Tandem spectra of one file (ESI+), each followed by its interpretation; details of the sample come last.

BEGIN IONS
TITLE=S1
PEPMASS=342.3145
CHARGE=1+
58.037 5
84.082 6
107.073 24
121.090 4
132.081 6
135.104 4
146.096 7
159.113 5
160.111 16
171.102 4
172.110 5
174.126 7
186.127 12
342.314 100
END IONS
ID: Small ions: 160.111 C11H14N+, 146.096 C10H12N+, 132.081 C9H10N+. Ranked ion formulas (unconfirmed): C24H40N+ (44% of fragment height). RT = 3.1 min

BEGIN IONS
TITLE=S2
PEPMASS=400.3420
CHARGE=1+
57.070 10 C4H9+
60.080 5 C3H10N+
69.071 5 C5H9+
83.073 5
85.028 100 C4H5O2+
86.032 19
89.059 6
95.083 3
128.033 3
141.048 8
184.081 3
265.088 6
281.114 4
283.265 4
END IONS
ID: Composition C23H46NO4+; not identified further. Likely class: Fatty Acyls. This scan alone may not settle the call. RT = 3.2 min

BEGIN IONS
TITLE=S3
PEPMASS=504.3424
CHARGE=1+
104.107 42 C5H14NO+
105.107 11
117.054 6 C5H9O3+
133.088 6
168.077 9
184.072 6
255.094 9
283.277 6
365.307 6
419.252 6 C19H41NaO6P+ loss of C5H11N
445.267 100 C21H43NaO6P+ loss of C3H9N
446.270 40
464.354 6
504.341 38 precursor
END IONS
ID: Tentatively the lipid LPC O-16:0 (C24H52NO6P, [M+Na]+). This scan alone may not settle the call. RT = 3.1 min

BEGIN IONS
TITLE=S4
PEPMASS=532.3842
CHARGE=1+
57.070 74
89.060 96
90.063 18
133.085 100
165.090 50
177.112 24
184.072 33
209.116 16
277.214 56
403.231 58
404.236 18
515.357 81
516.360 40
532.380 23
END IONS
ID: Neutral losses: NH3 to 515.357. Small ions: 89.060 C4H9O2+, 57.070 C4H9+. Often a marker: 89.060 (polyethylene glycol unit); isomers are possible. RT = 3.2 min

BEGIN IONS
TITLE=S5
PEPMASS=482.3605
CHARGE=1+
54.034 1
75.045 3
76.049 1
86.097 3
89.059 2
104.107 100 C5H14NO+
105.111 4
106.049 1
124.998 2
177.110 1
184.073 7 C5H15NO4P+
240.098 1
397.270 2
482.360 35 precursor
END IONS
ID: Likely the lipid LPC O-16:0 (C24H52NO6P, [M+H]+). RT = 3.2 min

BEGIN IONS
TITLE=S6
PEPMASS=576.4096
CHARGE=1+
57.070 100 C4H9+
73.028 15 C3H5O2+
89.059 86 C4H9O2+
103.039 39 C4H7O3+
104.105 19
121.064 60 C8H9O+
133.086 37
151.047 17
175.113 15
208.168 14 C13H22NO+
233.191 19
245.134 15
266.100 15 C13H16NO5+
489.433 19
END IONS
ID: Best ion formula, uncertain: C30H58NO9+. RT = 3.2 min.
Chance of each structure for C30H54O9 [M+NH4]+: Anapoe-X-114, CC(C)(C)CC(C)(C)c1ccc(OCCOCCOCCOCCOCCOCCOCCOCCO)cc1 0.16; CCCCCCCCc1ccc(OCCOCCOCCOCCOCCOCCOCCOCCO)cc1 0.05; CC(C)CCCCCOCCOCCOCCOCCOCCOCCOCCOCCOc1ccccc1 0.03; not listed 0.76

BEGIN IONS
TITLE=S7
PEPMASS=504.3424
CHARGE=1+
79.054 17 C6H7+
81.068 11
86.096 26 C5H12N+
94.067 22
95.060 14
95.085 40 C7H11+
104.106 100 C5H14NO+
117.070 23 C9H9+
120.954 24
132.061 18
147.043 17 C9H7O2+
155.062 13
176.976 11
178.106 11
END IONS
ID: Tentatively the lipid LPC O-16:0 (C24H52NO6P, [M+Na]+). This scan alone may not settle the call. RT = 3.1 min

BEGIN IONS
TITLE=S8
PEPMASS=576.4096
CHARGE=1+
57.070 100 C4H9+
58.074 20
67.055 15 C5H7+
69.031 11
77.040 20
86.094 11
89.060 70 C4H9O2+
91.054 10 C7H7+
95.084 10
122.066 10
133.084 9
147.079 8 C10H11O+
159.113 10
175.931 9
END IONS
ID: Best ion formula, uncertain: C30H58NO9+. RT = 3.1 min.
Chance of each structure for C30H54O9 [M+NH4]+: Anapoe-X-114, CC(C)(C)CC(C)(C)c1ccc(OCCOCCOCCOCCOCCOCCOCCOCCO)cc1 0.20; CCCCCCCCc1ccc(OCCOCCOCCOCCOCCOCCOCCOCCO)cc1 0.05; CCCCCCCCc1ccccc1OCCOCCOCCOCCOCCOCCOCCOCCO 0.04; CCCCCCCCCCc1ccc(OC(O)COCCOCCOCCOCCOCCOCCO)cc1 0.04; not listed 0.67

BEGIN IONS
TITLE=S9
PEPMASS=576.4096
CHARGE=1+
57.070 100 C4H9+
67.053 40
70.065 39
73.028 63 C3H5O2+
82.072 39
84.080 25
89.060 31 C4H9O2+
91.054 21 C7H7+
117.068 33 C9H9+
118.077 42 C9H10+•
121.062 20
147.079 18 C10H11O+
148.987 23
268.122 24
END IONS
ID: Composition C30H58NO9+; not identified further. This scan alone may not settle the call. RT = 3.2 min

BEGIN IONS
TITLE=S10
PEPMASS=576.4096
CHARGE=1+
57.070 90 C4H9+
77.037 7
82.065 7
84.080 6
87.045 15 C4H7O2+
89.060 100 C4H9O2+
121.064 27 C8H9O+
133.084 22
133.155 6
147.079 14 C10H11O+
149.094 6
177.111 11 C8H17O4+
233.188 24 C16H25O+
277.216 14 C18H29O2+
END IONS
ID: Tentatively Anapoe-X-114, CC(C)(C)CC(C)(C)c1ccc(OCCOCCOCCOCCOCCOCCOCCOCCO)cc1 (C30H54O9, [M+NH4]+). Likely class: Benzene and substituted derivatives. RT = 3.1 min.
Chance of each structure for C30H54O9 [M+NH4]+: Anapoe-X-114, CC(C)(C)CC(C)(C)c1ccc(OCCOCCOCCOCCOCCOCCOCCOCCO)cc1 0.69; not listed 0.31

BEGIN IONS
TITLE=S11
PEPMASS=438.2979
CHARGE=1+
55.055 14 C4H7+
57.033 19 C3H5O+
57.069 31 C4H9+
60.080 24 C3H10N+
67.054 15 C5H7+
69.071 30 C5H9+
81.072 14
84.081 82 C5H10N+
95.085 14 C7H11+
98.985 23
155.010 13 C3H8O5P+
185.037 15
266.283 100 C18H36N+
284.294 21 C18H38NO+
END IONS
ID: Likely the lipid LPE O-16:1 (C21H44NO6P, [M+H]+). RT = 3.2 min

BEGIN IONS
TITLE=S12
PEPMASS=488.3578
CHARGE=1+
57.069 49 C4H9+ (*C(C)(C)C)
89.059 71
121.064 15 C8H9O+
133.085 100
165.092 15
177.111 22
191.108 14
209.115 9 C12H17O3+
211.130 11
277.213 37
359.205 89 C18H31O7+ (*c1ccc(OCCOCCOCCOCCOCCOCCO)cc1)
360.208 11
471.332 19 C26H47O7+ loss of NH3
472.332 10
END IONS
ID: Likely CC(C)(C)CC(C)(C)c1ccc(OCCOCCOCCOCCOCCOCCO)cc1 (C26H46O7, [M+NH4]+). Likely class: Benzene and substituted derivatives. RT = 3.2 min.
Chance of each structure for C26H46O7 [M+NH4]+: CC(C)(C)CC(C)(C)c1ccc(OCCOCCOCCOCCOCCOCCO)cc1 0.75; not listed 0.25

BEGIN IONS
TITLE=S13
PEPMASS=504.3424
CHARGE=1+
71.086 7 C5H11+
84.959 7
86.096 37 C5H12N+
104.107 100 C5H14NO+
105.109 14
146.979 30
164.992 13 C2H7NaO5P+
177.126 8
182.154 9 C11H20NO+
199.052 9
207.063 8
213.209 10
445.264 17
446.275 12
END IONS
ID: Tentatively the lipid LPC O-16:0 (C24H52NO6P, [M+Na]+). RT = 3.1 min

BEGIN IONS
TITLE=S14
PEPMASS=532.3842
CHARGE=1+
57.070 100 C4H9+
77.039 9 C6H5+
87.044 4 C4H7O2+
89.059 18
91.053 17
107.975 6
111.041 4
118.077 26 C9H10+•
119.082 6
121.064 24 C8H9O+
133.084 5
135.079 7
136.080 5
142.123 5
END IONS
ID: Best ion formula, uncertain: C28H54NO8+. This scan alone may not settle the call. RT = 3.2 min.
Chance of each structure for C28H50O8 [M+NH4]+: CC(C)(C)CC(C)(C)c1ccc(OCCOCCOCCOCCOCCOCCOCCO)cc1 0.30; CCCCCCCCc1ccc(OCCOCCOCCOCCOCCOCCOCCO)cc1 0.18; not listed 0.52

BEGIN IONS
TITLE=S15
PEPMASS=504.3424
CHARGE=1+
58.041 9
71.086 9 C5H11+
73.065 9 C4H9O+
79.052 11
86.096 69 C5H12N+
104.106 100 C5H14NO+
105.108 13
141.046 10
146.980 44
176.980 14
183.041 10
189.988 10
445.270 24
446.268 10
END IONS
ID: Tentatively the lipid LPC O-16:0 (C24H52NO6P, [M+Na]+). RT = 3.1 min

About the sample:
Source: Tunicata
Acquired on: 6545 Q-TOF LC/MS
Preparation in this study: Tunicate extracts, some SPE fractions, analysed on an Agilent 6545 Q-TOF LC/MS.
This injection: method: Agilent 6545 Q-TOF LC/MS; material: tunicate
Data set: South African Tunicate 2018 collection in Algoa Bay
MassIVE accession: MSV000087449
